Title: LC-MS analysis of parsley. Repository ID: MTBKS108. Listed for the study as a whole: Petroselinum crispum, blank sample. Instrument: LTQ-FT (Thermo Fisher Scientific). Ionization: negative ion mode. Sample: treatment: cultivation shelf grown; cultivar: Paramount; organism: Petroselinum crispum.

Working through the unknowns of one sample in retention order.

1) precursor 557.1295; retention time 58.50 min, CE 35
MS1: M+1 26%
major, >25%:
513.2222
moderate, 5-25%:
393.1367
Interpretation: Tentative composition C27H25O13-. A better scan would help confirm this. Some main peaks are unassigned, so the spectrum may be mixed.

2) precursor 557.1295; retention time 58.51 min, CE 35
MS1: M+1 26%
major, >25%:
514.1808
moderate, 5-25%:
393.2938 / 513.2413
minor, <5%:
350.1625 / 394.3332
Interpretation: Tentative composition C27H25O13-. A better scan would help confirm this. Some main peaks are unassigned, so the spectrum may be mixed.

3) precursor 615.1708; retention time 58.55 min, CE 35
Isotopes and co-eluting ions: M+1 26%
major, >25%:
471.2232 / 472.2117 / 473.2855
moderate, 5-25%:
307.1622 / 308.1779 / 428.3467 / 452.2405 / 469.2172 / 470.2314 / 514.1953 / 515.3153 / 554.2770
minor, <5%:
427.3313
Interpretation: The ion is C30H31O14-. A better scan would help confirm this. Some main peaks are unassigned, so the spectrum may be mixed.

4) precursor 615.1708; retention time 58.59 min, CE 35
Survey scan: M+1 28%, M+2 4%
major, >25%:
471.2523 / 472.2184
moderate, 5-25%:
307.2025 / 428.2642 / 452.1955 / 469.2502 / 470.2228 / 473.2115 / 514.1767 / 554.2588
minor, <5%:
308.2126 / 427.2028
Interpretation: The ion is C30H31O14-. A better scan would help confirm this. Some main peaks are unassigned, so the spectrum may be mixed.

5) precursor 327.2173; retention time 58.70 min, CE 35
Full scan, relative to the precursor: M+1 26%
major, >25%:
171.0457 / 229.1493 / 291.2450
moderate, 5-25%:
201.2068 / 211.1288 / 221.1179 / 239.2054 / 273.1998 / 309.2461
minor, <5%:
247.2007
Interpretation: Tentative composition C18H31O5-. The call may need more than this one scan. Some main peaks are unassigned, so the spectrum may be mixed.

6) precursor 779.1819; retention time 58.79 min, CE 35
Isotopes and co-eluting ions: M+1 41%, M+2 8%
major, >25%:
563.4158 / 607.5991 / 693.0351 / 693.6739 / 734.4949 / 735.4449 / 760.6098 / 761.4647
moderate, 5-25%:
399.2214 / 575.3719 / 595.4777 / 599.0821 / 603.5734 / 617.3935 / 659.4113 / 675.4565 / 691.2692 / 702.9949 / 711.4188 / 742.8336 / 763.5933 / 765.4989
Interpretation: Tentative composition C38H35O18-. Some main peaks are unassigned, so the spectrum may be mixed.

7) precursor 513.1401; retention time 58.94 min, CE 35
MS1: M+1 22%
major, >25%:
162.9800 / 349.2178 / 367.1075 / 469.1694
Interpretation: The ion is C26H25O11-. A better scan would help confirm this. Some main peaks are unassigned, so the spectrum may be mixed.

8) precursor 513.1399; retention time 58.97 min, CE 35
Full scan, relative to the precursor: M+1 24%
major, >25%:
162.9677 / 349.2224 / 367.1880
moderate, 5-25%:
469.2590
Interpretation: The ion is C26H25O11-. A better scan would help confirm this. Some main peaks are unassigned, so the spectrum may be mixed.
